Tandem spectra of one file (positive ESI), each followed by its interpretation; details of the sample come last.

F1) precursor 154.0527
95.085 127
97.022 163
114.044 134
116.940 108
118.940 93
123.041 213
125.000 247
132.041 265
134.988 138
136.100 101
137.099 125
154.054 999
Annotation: Best ion formula, uncertain: C5H5FN5+. RT 1.4 min.

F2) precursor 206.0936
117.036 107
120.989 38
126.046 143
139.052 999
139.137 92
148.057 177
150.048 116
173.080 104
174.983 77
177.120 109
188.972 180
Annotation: Formula candidates: C10H12N3O2+ (39% of fragment height). RT 1.7 min.

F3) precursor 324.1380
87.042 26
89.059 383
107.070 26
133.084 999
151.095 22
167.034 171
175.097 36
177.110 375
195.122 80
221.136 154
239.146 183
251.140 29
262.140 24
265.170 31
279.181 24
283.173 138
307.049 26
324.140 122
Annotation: Small ions: 89.059 C4H9O2+. Commonly read as 89.059 (polyethylene glycol unit), though other structures fit. Formula candidates: C15H22N3O3S+ (83% of fragment height). RT 2.3 min.

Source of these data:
Organism or sample type: Homo sapiens
Instrument: maXis
Preparation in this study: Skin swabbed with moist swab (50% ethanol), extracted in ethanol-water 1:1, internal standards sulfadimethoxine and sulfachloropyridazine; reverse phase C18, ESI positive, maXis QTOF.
This injection: method: C18 reverse phase, ESI positive, maXis; extract: ethanol-water 1:1; material: facial skin swab; clinical group: healthy
Title: Shiseido skin samples
